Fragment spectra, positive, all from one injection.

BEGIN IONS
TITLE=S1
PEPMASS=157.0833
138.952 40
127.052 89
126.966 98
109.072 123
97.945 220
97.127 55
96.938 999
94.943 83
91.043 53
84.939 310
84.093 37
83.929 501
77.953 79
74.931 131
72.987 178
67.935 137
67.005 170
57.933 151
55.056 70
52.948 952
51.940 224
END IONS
Likely inorganic or metal-containing ion.

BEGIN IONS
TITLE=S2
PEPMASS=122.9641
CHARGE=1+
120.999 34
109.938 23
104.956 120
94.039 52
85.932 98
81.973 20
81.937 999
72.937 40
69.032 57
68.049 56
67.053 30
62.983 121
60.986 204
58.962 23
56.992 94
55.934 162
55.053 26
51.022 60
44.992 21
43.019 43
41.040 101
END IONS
Likely inorganic or metal-containing ion.

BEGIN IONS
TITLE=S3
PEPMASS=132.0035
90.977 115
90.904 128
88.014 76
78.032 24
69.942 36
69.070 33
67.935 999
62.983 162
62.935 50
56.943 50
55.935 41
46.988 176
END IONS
Likely inorganic or metal-containing ion.

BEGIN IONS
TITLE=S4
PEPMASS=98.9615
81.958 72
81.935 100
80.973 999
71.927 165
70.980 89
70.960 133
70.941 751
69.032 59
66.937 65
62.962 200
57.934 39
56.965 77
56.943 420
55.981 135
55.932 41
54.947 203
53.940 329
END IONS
Likely inorganic or metal-containing ion.

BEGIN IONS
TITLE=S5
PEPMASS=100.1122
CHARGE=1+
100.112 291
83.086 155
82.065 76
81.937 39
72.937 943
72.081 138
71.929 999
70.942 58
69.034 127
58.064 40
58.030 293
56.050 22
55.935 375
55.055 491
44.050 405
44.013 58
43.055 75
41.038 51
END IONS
Likely formula C6H13N ([M+H]+, ion C6H14N+). Some main peaks are unassigned, so the spectrum may be mixed.

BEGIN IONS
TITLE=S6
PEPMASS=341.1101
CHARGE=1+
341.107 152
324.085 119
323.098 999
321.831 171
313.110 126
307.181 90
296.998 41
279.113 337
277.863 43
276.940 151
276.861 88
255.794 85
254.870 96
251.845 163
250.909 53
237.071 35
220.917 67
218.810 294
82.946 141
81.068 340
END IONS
Neutral losses: NH3 to 324.085, H2O to 323.098.

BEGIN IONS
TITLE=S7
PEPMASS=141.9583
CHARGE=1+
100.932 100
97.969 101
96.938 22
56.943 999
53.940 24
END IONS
Likely inorganic or metal-containing ion.

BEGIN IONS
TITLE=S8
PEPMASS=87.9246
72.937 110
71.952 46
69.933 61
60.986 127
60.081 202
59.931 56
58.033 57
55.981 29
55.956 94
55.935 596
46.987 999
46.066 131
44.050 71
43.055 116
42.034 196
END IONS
Likely inorganic or metal-containing ion.

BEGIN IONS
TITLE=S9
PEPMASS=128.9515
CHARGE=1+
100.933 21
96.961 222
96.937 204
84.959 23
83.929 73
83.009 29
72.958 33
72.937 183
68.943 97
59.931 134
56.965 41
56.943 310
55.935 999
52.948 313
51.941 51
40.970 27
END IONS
Likely inorganic or metal-containing ion.

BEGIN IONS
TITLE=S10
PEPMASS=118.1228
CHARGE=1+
118.123 198 C6H16NO+ (precursor)
100.112 404 C6H14N+ (H2O lost)
90.091 21
74.096 174 C4H12N+ (C2H4O lost)
72.937 56
72.081 495 C4H10N+ (C2H6O lost)
71.930 61
59.073 999
58.066 784 C3H8N+ (C3H8O lost)
46.988 23
46.066 36
45.034 260 C2H5O+ (C4H11N lost)
44.050 549 C2H6N+ (C4H10O lost)
42.034 35
END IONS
Likely N,N-Diethylethanolamine, CCN(CC)CCO (C6H15NO, [M+H]+). Class: Organonitrogen compounds.
Ranked candidates for C6H15NO [M+H]+: 0.80 N,N-Diethylethanolamine, CCN(CC)CCO; 0.20 something else

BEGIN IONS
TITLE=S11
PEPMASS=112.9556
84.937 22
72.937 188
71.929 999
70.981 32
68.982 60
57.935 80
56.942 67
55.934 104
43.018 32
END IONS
Likely inorganic or metal-containing ion.

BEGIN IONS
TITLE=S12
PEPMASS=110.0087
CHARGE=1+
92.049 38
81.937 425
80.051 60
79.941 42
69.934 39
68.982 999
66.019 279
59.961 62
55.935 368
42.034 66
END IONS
Likely inorganic or metal-containing ion.

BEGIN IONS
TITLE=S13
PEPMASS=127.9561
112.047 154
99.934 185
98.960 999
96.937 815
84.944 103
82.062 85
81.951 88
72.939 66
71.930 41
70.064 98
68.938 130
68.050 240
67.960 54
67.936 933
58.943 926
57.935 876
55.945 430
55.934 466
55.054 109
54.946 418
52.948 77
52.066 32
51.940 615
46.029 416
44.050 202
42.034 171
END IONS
Likely inorganic or metal-containing ion.

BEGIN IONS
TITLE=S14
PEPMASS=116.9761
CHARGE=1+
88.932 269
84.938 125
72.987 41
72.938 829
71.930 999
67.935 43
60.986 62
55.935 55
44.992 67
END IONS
Likely inorganic or metal-containing ion.

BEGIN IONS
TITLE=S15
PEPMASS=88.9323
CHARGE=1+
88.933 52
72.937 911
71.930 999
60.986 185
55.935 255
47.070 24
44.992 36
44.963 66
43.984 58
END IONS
Likely inorganic or metal-containing ion.

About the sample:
Organism or sample type: Homo sapiens
Mass spectrometer: 6545 Q-TOF LC/MS
Study: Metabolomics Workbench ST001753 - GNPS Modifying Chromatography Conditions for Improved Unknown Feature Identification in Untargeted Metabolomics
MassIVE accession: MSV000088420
